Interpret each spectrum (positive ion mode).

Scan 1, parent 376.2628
159.1159: 100 [C12H15+]
119.0854: 87 [C9H11+]
117.0700: 59 [C9H9+]
131.0853: 58 [C10H11+]
145.1006: 44 [C11H13+]
376.2635: 43 [C26H34NO+ precursor]
185.1327: 36 [C14H17+]
86.0619: 34
171.1159: 20 [C13H15+]
157.1004: 16 [C12H13+]
Annotation: Likely formula C26H33NO ([M+H]+, ion C26H34NO+). RT = 446 s

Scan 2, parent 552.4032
184.0735: 100
552.4030: 28 [C28H59NO7P+ precursor]
104.1090: 24
258.1072: 8
185.0764: 7
369.3354: 6 [C23H45O3+]
534.3954: 5
Annotation: Likely formula C28H58NO7P ([M+H]+, ion C28H59NO7P+). RT = 463 s

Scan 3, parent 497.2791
497.2780: 100 [C24H41N4O5S+ precursor]
441.2160: 24 [C20H33N4O5S+]
371.2639: 11 [C18H35N4O4+]
362.2563: 8 [C21H34N2O3+•]
442.2210: 6
362.7585: 5
371.7666: 5
264.2653: 4
184.0724: 3
380.2717: 2 [C21H38N3OS+]
Annotation: [M+H]+ of C24H40N4O5S; best candidate, uncertain: Cc1c(C)c(S(=O)(=O)NC(N)=NCCCC(N)C(=O)OC(C)(C)C)c(C)c2c1OC(C)(C)CC2. This scan alone may not settle the call. RT = 468 s.
Chance of each structure for C24H40N4O5S [M+H]+: Cc1c(C)c(S(=O)(=O)NC(N)=NCCCC(N)C(=O)OC(C)(C)C)c(C)c2c1OC(C)(C)CC2: 0.53 | not listed: 0.47

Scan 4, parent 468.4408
368.3514: 100 [C23H46NO2+]
468.4407: 64 [C29H58NO3+ precursor]
311.2930: 54 [C20H39O2+]
369.3555: 34
328.3224: 18 [C20H42NO2+]
312.2969: 18
140.0664: 12
102.0915: 9 [C5H12NO+]
466.5359: 8
85.0677: 5
Annotation: [M+H]+ of C29H57NO3; a weak lead is CCCCCCCCCCCCCCCCCC(=O)OCCN1C(C)(C)CC(O)CC1(C)C or something close to it. Class: Fatty Acyls. RT = 472 s.
Chance of each structure for C29H57NO3 [M+H]+: CCCCCCCCCCCCCCCCCC(=O)OCCN1C(C)(C)CC(O)CC1(C)C: 0.62 | not listed: 0.38

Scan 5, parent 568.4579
368.3522: 100 [C23H46NO2+]
568.4561: 35 [C33H62NO6+ precursor]
369.3546: 25
311.2942: 24 [C20H39O2+]
123.1171: 20 [C9H15+]
102.0928: 6
394.3641: 5
Annotation: Likely formula C33H61NO6 ([M+H]+, ion C33H62NO6+). RT = 478 s.
Chance of each structure for C33H61NO6 [M+H]+: CCCCCCCCCCCCCCCCCC(=O)OCCN1C(C)(C)CC(OC(=O)CCC(=O)O)CC1(C)C (in silico): 0.21 | not listed: 0.79

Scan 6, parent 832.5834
184.0729: 100
832.5848: 41 [C46H84NNaO8P+ precursor]
649.5176: 31
146.9817: 24 [C2H5NaO4P+]
773.5121: 22 [C43H75NaO8P+]
650.5192: 13
774.5115: 13
627.5333: 7
651.5276: 5
86.0989: 5
Annotation: Ion formula probably C46H84NNaO8P+. RT = 482 s

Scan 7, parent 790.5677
184.0723: 100
603.5322: 18
731.4998: 15 [C41H73NaO7P+]
605.5502: 12
790.5715: 10 [C44H82NNaO7P+ precursor]
604.5408: 9
146.9821: 8 [C2H5NaO4P+]
732.5052: 8
606.5538: 5
185.0760: 4
Annotation: Ion formula probably C44H82NNaO7P+. Another ion of the same compound would help confirm this. RT = 485 s

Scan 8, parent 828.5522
649.5173: 100
146.9815: 92 [C2H5NaO4P+]
773.5107: 86
828.5526: 58 [C46H80NNaO8P+ precursor]
645.4863: 56
769.4788: 47 [C43H71NaO8P+]
650.5201: 33
774.5135: 28
646.4888: 27
770.4835: 24 [C43H72NaO8P+•]
Annotation: Ion formula probably C46H80NNaO8P+. RT = 507 s

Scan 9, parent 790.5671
184.0727: 100
790.5703: 19 [C44H82NNaO7P+ precursor]
731.5002: 19 [C41H73NaO7P+]
146.9815: 14 [C2H5NaO4P+]
732.5042: 8
603.5353: 8
185.0756: 6
607.5064: 5
605.5490: 4
Annotation: Ion formula probably C44H82NNaO7P+. Class: Glycerophospholipids. RT = 508 s

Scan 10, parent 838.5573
184.0722: 100
838.5553: 19 [C46H81NO10P+ precursor]
655.4943: 18
779.4837: 16 [C43H72O10P+]
651.5282: 13
146.9811: 12
776.5932: 10
652.6027: 10 [C44H78NO2+]
780.4893: 9
835.6674: 9
Annotation: Ion formula probably C46H81NO10P+. Class: Glycerophospholipids. RT = 513 s

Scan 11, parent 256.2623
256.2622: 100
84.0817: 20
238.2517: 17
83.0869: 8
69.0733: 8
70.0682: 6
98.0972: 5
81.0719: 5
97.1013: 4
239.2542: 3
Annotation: Composition C16H34NO+; not identified further. This scan alone may not settle the call. RT = 520 s

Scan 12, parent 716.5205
184.0724: 100
575.5047: 40 [C37H67O4+]
576.5065: 13
714.4852: 7
577.5217: 6 [C37H69O4+]
185.0753: 6
204.0884: 6
264.2686: 5 [C18H34N+]
714.9805: 5
Annotation: Composition C39H75NO8P+; not identified further. This scan alone may not settle the call. RT = 524 s

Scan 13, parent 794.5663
184.0726: 100
146.9820: 15
655.5661: 12 [C43H75O4+]
651.5385: 9
185.0752: 8
606.5530: 7
656.5714: 6
792.5812: 5
737.4746: 5
652.5400: 4
Annotation: Likely formula C45H80NO8P ([M+H]+, ion C45H81NO8P+). Class: Glycerophospholipids. RT = 527 s

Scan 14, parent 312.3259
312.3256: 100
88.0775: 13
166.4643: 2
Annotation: Composition C20H42NO+; not identified further. This scan alone may not settle the call. RT = 528 s

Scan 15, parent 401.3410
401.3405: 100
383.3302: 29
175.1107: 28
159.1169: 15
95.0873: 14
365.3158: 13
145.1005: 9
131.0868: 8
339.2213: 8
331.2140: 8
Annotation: Likely formula C27H44O2 ([M+H]+, ion C27H45O2+). RT = 532 s

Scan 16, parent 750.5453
184.0726: 100
361.2729: 79 [C23H37O3+]
146.9810: 63
551.5024: 26 [C35H67O4+]
362.2777: 23
164.0075: 21
747.5187: 21
697.4758: 19
748.5195: 19
387.2896: 16 [C25H39O3+]
Annotation: Ion formula probably C43H77NO7P+. This scan alone may not settle the call. RT = 535 s

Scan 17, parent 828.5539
649.5167: 100
146.9816: 87 [C2H5NaO4P+]
773.5103: 74
184.0728: 39
650.5206: 30
828.5532: 30
645.4860: 26
774.5140: 25
769.4793: 23 [C43H71NaO8P+]
627.5363: 22 [C41H71O4+]
Annotation: Ion formula probably C46H80NNaO8P+. RT = 537 s

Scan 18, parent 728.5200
146.9814: 100 [C2H5NaO4P+]
184.0720: 79
728.5215: 75 [C38H76NNaO8P+ precursor]
669.4467: 45 [C35H67NaO8P+]
545.4540: 43
523.4719: 37
670.4499: 23
546.4583: 17
524.4750: 16
668.5008: 11
Annotation: Likely formula C38H76NO8P ([M+Na]+, ion C38H76NNaO8P+). Class: Glycerophospholipids. RT = 538 s

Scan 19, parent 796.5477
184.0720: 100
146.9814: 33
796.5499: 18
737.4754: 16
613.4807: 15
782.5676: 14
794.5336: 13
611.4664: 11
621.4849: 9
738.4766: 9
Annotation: Composition C42H80NNaO9P+; not identified further. Another ion of the same compound would help confirm this. RT = 544 s

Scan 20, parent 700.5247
184.0724: 100
337.2717: 56
311.2939: 46 [C20H39O2+]
312.2966: 28
697.6517: 21
338.2767: 12
638.4521: 11 [C36H65NO6P+]
339.2872: 10
514.4609: 9 [C34H60NO2+]
279.2668: 9
Annotation: Ion formula probably C39H75NO7P+. RT = 545 s

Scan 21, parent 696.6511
311.2939: 100 [C20H39O2+]
696.6516: 26 [C43H86NO5+ precursor]
312.2967: 21
337.2722: 20 [C21H37O3+]
514.4597: 10
638.4487: 9
639.4526: 4
694.1339: 4
Annotation: Ion formula probably C43H86NO5+. RT = 545 s.
Chance of each structure for C43H86NO5 [M]+: 2-hydroxyethyl-methyl-bis(2-octadecanoyloxyethyl)azanium, CCCCCCCCCCCCCCCCCC(=O)OCC[N+](C)(CCO)CCOC(=O)CCCCCCCCCCCCCCCCC: 0.48 | not listed: 0.52

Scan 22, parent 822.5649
184.0725: 100
146.9817: 29
639.4962: 26
822.5650: 23 [C46H81NO9P+ precursor]
820.5457: 22
756.5524: 21 [C42H79NO8P+]
761.4680: 21
637.4813: 21
763.4912: 20 [C43H72O9P+]
640.4939: 12
Annotation: A weak lead: PC 38:6;O, C46H80NO9P, [M+H]+. RT = 545 s

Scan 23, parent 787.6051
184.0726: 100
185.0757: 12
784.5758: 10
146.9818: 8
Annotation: Composition C44H85NO8P+; not identified further. The selected precursor is its M+1 isotope peak. RT = 547 s

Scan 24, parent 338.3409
135.1169: 100 [C10H15+]
97.1020: 96 [C7H13+]
83.0868: 88
338.3418: 88 [C22H44NO+ precursor]
114.0910: 75 [C6H12NO+]
121.1010: 61 [C9H13+]
100.0765: 57 [C5H10NO+]
149.1320: 56 [C11H17+]
95.0872: 54
97.0658: 50 [C6H9O+]
Annotation: Likely formula C22H43NO ([M+H]+, ion C22H44NO+). RT = 549 s

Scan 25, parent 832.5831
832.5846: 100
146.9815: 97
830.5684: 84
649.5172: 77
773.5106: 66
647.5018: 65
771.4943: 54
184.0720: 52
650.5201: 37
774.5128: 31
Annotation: Ion formula probably C48H83NO8P+. This scan alone may not settle the call. RT = 550 s

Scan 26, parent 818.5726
184.0723: 100
185.0752: 12
146.9813: 11
637.4801: 8
761.4752: 7
816.5803: 5
754.5355: 5 [C42H77NO8P+]
86.0975: 4
762.4728: 4
818.5843: 4
Annotation: Ion formula probably C47H81NO8P+. This scan alone may not settle the call. RT = 552 s

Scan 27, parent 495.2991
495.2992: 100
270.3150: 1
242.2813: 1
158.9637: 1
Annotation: Composition C29H45NaO3P+; not identified further. Another ion of the same compound would help confirm this. RT = 553 s

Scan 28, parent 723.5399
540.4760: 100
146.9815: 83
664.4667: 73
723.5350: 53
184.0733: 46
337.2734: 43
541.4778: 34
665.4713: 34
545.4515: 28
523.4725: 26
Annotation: Mass differences fit C3H9N to 664.4667. Formula: undetermined. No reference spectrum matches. RT = 558 s

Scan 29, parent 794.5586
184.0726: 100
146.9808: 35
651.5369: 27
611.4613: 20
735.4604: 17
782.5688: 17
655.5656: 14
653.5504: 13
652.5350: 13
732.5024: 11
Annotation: Ion formula probably C45H79NO8P+. RT = 558 s

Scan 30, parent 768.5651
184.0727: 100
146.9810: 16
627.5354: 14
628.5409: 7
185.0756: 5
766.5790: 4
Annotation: A weak lead: PC 32:0;O2, C40H80NO10P, [M+H]+. The selected precursor is its M+2 isotope peak. RT = 561 s

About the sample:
Source: Mus musculus
Mass spectrometer: impact
Preparation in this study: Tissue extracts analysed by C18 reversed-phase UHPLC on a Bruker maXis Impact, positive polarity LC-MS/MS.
Run details: method: C18 RP-UHPLC positive maXis Impact; material: cervix; treatment: GBS colonization
